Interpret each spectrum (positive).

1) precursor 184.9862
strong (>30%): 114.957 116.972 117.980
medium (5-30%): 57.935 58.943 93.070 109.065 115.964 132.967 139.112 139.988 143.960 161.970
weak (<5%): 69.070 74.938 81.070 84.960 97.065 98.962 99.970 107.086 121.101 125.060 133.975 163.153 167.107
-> Reads as inorganic or metal-containing ion. Observed at 4.3 min.

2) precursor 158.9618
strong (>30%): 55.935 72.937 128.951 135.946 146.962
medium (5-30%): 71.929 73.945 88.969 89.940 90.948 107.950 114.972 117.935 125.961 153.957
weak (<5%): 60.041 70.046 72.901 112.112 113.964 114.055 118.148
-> Reads as inorganic or metal-containing ion. Observed at 4.3 min.

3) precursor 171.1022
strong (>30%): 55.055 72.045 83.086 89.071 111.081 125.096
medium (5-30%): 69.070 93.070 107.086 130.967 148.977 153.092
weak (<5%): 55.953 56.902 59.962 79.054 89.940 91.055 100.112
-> Likely formula C9H14O3 ([M+H]+, ion C9H15O3+). Observed at 4.4 min.
Fragment ions: 55.055 = C4H7+ (loss of C5H8O3); 69.070 = C5H9+ (loss of C4H6O3); 83.086 = C6H11+ (loss of C3H4O3); 93.070 = C7H9+ (loss of C2H6O3); 107.086 = C8H11+ (loss of CH2O2 + H2O); 111.081 = C7H11O+ (loss of C2H4O2); 125.096 = C8H13O+ (loss of CH2O2); 153.092 = C9H13O2+ (loss of H2O)

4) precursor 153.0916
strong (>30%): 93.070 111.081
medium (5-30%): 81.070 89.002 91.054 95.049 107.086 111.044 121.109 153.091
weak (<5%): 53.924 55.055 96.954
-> Likely formula C9H12O2 ([M+H]+, ion C9H13O2+). Observed at 4.4 min.
Fragment ions: 55.055 = C4H7+ (loss of C5H6O2); 81.070 = C6H9+ (loss of C3H4O2); 91.054 = C7H7+ (loss of C2H6O2); 93.070 = C7H9+ (loss of C2H4O2); 95.049 = C6H7O+ (loss of C3H6O); 107.086 = C8H11+ (loss of CH2O2); 111.044 = C6H7O2+ (loss of C3H6); 111.081 = C7H11O+ (loss of C2H2O); 153.091 = C9H13O2+ precursor

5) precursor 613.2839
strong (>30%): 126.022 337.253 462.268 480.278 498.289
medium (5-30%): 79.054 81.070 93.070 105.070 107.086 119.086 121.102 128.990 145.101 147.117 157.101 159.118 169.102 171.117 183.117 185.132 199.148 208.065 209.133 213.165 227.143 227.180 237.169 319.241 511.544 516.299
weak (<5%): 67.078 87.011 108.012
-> [M+NH4]+ of C26H45NO10S2; a weak lead is 3-Sulfocholyltaurine, CC(CCC(=O)NCCS(=O)(=O)O)C1CCC2C3C(O)CC4CC(OS(=O)(=O)O)CCC4(C)C3CC(O)C12C or something close to it. Observed at 4.4 min.
Chance of each structure for C26H45NO10S2 [M+NH4]+: 3-Sulfocholyltaurine, CC(CCC(=O)NCCS(=O)(=O)O)C1CCC2C3C(O)CC4CC(OS(=O)(=O)O)CCC4(C)C3CC(O)C12C 0.26; CC(CCC(=O)NCCS(=O)(=O)O)C1CCC2C3C(OS(=O)(=O)O)CC4CC(O)CCC4(C)C3CC(O)C12C 0.16; something else 0.58
Fragment ions: 79.054 = C6H7+; 81.070 = C6H9+; 93.070 = C7H9+; 105.070 = C8H9+; 107.086 = C8H11+; 108.012 = C2H6NO2S+; 119.086 = C9H11+; 121.102 = C9H13+; 126.022 = C2H8NO3S+; 145.101 = C11H13+; 147.117 = C11H15+; 157.101 = C12H13+; 159.118 = C12H15+; 169.102 = C13H13+; 171.117 = C13H15+; 183.117 = C14H15+; 185.132 = C14H17+; 199.148 = C15H19+; 208.065 = C7H14NO4S+; 227.143 = C16H19O+; 498.289 = C23H48NO6S2+ (loss of C3HNO4); 516.299 = C26H46NO7S+ (loss of H3NO3S)

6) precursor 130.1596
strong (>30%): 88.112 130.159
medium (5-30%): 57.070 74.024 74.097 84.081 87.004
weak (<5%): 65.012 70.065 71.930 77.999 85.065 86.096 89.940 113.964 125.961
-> The ion is C8H20N+. This scan alone may not settle the call. Observed at 4.4 min.
Fragment ions: 57.070 = C4H9+ (loss of C4H11N); 74.097 = C4H12N+ (loss of C4H8); 86.096 = C5H12N+ (loss of C3H8); 88.112 = C5H14N+ (loss of C3H6); 130.159 = C8H20N+ precursor

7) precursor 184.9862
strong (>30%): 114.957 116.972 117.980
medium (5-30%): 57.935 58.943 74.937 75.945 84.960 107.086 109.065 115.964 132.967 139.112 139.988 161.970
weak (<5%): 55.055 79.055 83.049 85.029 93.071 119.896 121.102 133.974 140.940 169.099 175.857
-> Reads as inorganic or metal-containing ion. Observed at 4.4 min.

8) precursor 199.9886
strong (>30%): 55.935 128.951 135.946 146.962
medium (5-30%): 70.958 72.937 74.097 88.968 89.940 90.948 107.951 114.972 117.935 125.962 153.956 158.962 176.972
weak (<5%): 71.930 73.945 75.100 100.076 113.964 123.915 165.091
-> Reads as inorganic or metal-containing ion. Observed at 4.4 min.

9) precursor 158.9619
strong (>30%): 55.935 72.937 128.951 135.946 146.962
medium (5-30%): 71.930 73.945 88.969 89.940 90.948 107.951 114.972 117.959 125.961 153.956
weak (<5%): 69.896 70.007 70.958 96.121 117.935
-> Reads as inorganic or metal-containing ion. Observed at 4.4 min.

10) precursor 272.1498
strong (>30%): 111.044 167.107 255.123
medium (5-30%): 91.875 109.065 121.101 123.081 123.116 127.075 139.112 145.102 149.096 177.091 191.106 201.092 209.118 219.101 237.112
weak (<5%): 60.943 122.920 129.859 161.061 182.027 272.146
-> Tentative composition C13H22NO5+. Observed at 4.4 min.
Fragment ions: 109.065 = C7H9O+ (loss of C6H13NO4); 111.044 = C6H7O2+ (loss of C7H15NO3); 121.101 = C9H13+ (loss of C4H9NO5); 123.081 = C8H11O+ (loss of C5H11NO4); 123.116 = C9H15+ (loss of C4H7NO5); 127.075 = C7H11O2+ (loss of C6H11NO3); 139.112 = C9H15O+ (loss of C4H7NO4); 145.102 = C11H13+ (loss of C2H9NO5); 149.096 = C10H13O+ (loss of C3H9NO4); 161.061 = C10H9O2+ (loss of C3H13NO3); 167.107 = C10H15O2+ (loss of C3H7NO3); 177.091 = C11H13O2+ (loss of C2H9NO3); 191.106 = C12H15O2+ (loss of CH7NO3); 201.092 = C13H13O2+ (loss of H9NO3); 209.118 = C12H17O3+ (loss of CH5NO2); 219.101 = C13H15O3+ (loss of 2 H2O + NH3); 237.112 = C13H17O4+ (loss of H2O + NH3); 255.123 = C13H19O5+ (loss of NH3); 272.146 = C13H22NO5+ precursor

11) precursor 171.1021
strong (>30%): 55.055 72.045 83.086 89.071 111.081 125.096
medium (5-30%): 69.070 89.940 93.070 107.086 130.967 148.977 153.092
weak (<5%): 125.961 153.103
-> Likely formula C9H14O3 ([M+H]+, ion C9H15O3+). Observed at 4.4 min.
Fragment ions: 55.055 = C4H7+ (loss of C5H8O3); 69.070 = C5H9+ (loss of C4H6O3); 83.086 = C6H11+ (loss of C3H4O3); 93.070 = C7H9+ (loss of C2H6O3); 107.086 = C8H11+ (loss of CH2O2 + H2O); 111.081 = C7H11O+ (loss of C2H4O2); 125.096 = C8H13O+ (loss of CH2O2); 153.092 = C9H13O2+ (loss of H2O)

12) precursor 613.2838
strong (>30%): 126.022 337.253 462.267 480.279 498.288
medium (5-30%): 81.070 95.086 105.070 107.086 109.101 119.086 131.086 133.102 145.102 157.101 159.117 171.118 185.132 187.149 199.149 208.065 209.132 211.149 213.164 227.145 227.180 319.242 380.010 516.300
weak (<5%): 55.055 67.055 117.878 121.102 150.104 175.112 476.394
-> [M+NH4]+ of C26H45NO10S2; a weak lead is 3-Sulfocholyltaurine, CC(CCC(=O)NCCS(=O)(=O)O)C1CCC2C3C(O)CC4CC(OS(=O)(=O)O)CCC4(C)C3CC(O)C12C or something close to it. Class: Steroids and steroid derivatives. Observed at 4.4 min.
Chance of each structure for C26H45NO10S2 [M+NH4]+: 3-Sulfocholyltaurine, CC(CCC(=O)NCCS(=O)(=O)O)C1CCC2C3C(O)CC4CC(OS(=O)(=O)O)CCC4(C)C3CC(O)C12C 0.26; CC(CCC(=O)NCCS(=O)(=O)O)C1CCC2C3C(OS(=O)(=O)O)CC4CC(O)CCC4(C)C3CC(O)C12C 0.16; something else 0.58
Fragment ions: 55.055 = C4H7+; 67.055 = C5H7+; 81.070 = C6H9+; 95.086 = C7H11+; 105.070 = C8H9+; 107.086 = C8H11+; 109.101 = C8H13+; 119.086 = C9H11+; 121.102 = C9H13+; 126.022 = C2H8NO3S+; 131.086 = C10H11+; 133.102 = C10H13+; 145.102 = C11H13+; 157.101 = C12H13+; 159.117 = C12H15+; 175.112 = C12H15O+; 185.132 = C14H17+; 187.149 = C14H19+; 199.149 = C15H19+; 208.065 = C7H14NO4S+; 211.149 = C16H19+; 213.164 = C16H21+; 227.180 = C17H23+; 498.288 = C23H48NO6S2+ (loss of C3HNO4); 516.300 = C26H46NO7S+ (loss of H3NO3S)

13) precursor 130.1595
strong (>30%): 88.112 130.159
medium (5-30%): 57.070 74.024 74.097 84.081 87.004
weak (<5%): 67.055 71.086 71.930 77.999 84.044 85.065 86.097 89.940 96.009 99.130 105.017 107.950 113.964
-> The ion is C8H20N+. Class: Organonitrogen compounds. This scan alone may not settle the call. Observed at 4.4 min.
Fragment ions: 57.070 = C4H9+ (loss of C4H11N); 71.086 = C5H11+ (loss of C3H9N); 74.097 = C4H12N+ (loss of C4H8); 88.112 = C5H14N+ (loss of C3H6); 130.159 = C8H20N+ precursor

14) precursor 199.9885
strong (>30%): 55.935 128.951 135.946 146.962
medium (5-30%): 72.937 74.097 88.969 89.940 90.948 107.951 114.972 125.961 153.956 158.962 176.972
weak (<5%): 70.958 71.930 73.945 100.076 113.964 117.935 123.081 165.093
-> Reads as inorganic or metal-containing ion. Observed at 4.5 min.

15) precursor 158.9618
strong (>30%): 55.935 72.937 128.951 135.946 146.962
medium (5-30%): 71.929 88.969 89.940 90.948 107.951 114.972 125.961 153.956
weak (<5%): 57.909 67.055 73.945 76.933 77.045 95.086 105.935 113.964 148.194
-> Reads as inorganic or metal-containing ion. Observed at 4.5 min.

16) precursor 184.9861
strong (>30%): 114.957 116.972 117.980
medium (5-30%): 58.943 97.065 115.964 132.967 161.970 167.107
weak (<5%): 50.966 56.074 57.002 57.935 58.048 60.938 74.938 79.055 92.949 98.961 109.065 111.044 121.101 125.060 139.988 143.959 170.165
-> Reads as inorganic or metal-containing ion. Observed at 4.5 min.

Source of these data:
MS platform: Q Exactive
Run type: blank
Study: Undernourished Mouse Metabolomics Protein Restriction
